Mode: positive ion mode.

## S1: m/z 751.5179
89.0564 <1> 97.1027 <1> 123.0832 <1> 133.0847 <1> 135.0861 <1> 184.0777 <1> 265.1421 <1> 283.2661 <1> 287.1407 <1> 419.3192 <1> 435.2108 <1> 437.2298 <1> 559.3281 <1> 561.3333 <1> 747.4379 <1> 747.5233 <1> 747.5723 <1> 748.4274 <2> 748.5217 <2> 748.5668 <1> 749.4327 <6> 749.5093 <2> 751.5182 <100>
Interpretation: Composition C37H76NaO13+; not identified further. This ion alone may not settle the call. Elutes at 395 s.

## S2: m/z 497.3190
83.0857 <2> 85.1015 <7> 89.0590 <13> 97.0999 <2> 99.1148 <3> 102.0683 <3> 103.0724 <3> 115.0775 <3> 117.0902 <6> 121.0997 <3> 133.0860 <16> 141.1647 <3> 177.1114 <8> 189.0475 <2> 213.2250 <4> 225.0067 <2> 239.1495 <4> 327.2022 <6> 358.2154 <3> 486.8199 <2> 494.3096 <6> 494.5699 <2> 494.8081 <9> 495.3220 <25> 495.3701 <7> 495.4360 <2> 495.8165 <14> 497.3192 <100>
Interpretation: By mass alone: 133.0860 C6H13O3+, 89.0590 C4H9O2+, 85.1015 C6H13+, 83.0857 C6H11+. Possible markers: 133.0860 (polyethylene glycol unit), 89.0590 (polyethylene glycol unit). Elutes at 392 s.

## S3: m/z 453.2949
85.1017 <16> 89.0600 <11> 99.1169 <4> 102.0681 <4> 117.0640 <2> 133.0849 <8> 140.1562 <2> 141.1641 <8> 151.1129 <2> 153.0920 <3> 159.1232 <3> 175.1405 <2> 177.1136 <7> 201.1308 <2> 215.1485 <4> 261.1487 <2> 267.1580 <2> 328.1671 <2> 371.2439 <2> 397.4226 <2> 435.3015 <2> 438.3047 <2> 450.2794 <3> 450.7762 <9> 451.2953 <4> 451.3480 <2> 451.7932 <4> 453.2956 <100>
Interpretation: Tentative composition C27H42NaO4+. This scan alone may not settle the call. Elutes at 394 s.

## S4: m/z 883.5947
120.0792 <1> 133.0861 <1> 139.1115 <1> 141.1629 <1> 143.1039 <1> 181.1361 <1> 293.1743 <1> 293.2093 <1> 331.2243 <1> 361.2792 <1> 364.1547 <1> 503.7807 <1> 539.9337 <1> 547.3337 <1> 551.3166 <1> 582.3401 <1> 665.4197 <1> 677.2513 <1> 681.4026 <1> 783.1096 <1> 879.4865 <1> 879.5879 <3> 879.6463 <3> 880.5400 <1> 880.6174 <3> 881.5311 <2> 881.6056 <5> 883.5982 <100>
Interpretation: By mass alone: 141.1629 C10H21+, 139.1115 C9H15O+, 133.0861 C6H13O3+. Possible markers: 133.0861 (polyethylene glycol unit). Elutes at 395 s.

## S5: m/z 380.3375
89.0591 <13> 133.0853 <15> 151.0967 <11>(C6H15O4+) 177.1143 <5> 195.1241 <36> 257.2378 <5> 319.2848 <19>(C18H39O4+ (loss of C2H7NO)) 320.2898 <6> 363.3107 <100>(C20H43O5+ (loss of NH3)) 364.3133 <14> 365.3112 <5>
Interpretation: [M+NH4]+ of C20H42O5; probably 3,6,9,12-Tetraoxatetracosan-1-ol, CCCCCCCCCCCCOCCOCCOCCOCCO or a near isomer. Likely class: Organooxygen compounds. Elutes at 391 s.
Ranked candidates for C20H42O5 [M+NH4]+: 3,6,9,12-Tetraoxatetracosan-1-ol, CCCCCCCCCCCCOCCOCCOCCOCCO: 0.81; other: 0.19

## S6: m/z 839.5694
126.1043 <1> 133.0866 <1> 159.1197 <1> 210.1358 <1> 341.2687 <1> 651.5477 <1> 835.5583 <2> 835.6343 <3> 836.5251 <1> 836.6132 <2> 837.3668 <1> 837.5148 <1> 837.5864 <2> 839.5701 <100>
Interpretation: Tentative composition C41H84NaO15+. This ion alone may not settle the call. Elutes at 395 s.

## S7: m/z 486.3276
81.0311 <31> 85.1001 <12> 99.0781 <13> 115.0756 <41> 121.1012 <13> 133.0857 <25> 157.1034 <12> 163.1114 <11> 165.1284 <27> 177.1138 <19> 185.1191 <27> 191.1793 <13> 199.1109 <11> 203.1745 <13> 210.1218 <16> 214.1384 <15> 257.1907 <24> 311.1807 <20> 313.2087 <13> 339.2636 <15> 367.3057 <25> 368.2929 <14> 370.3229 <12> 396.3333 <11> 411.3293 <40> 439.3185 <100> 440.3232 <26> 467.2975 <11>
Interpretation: Tentative composition C22H48NO10+. This spectrum alone may not be enough to confirm it. Elutes at 392 s.

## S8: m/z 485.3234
85.1005 <6>(C6H13+) 89.0602 <10> 97.1002 <4>(C7H13+) 115.0742 <10>(C6H11O2+) 133.0858 <5> 156.0965 <8> 166.0905 <5> 177.1279 <6>(C12H17O+) 185.1164 <11>(C10H17O3+) 189.1271 <5>(C13H17O+) 193.1223 <21>(C12H17O2+) 210.1181 <6> 214.1377 <4> 239.1798 <4>(C18H23+) 251.1621 <4> 351.3108 <8> 367.2979 <6>(C26H39O+) 369.3178 <6> 411.3253 <12>(C28H43O2+ (loss of C2H2O3)) 439.3215 <34>(C29H43O3+ (loss of CH2O2)) 440.3237 <11> 453.3425 <5> 469.3239 <4> 469.3616 <4> 482.3214 <5> 482.7962 <6> 483.3135 <9> 485.3268 <100>(precursor)
Interpretation: Composition C30H45O5+; not identified further. This scan alone may not settle the call. Elutes at 393 s.
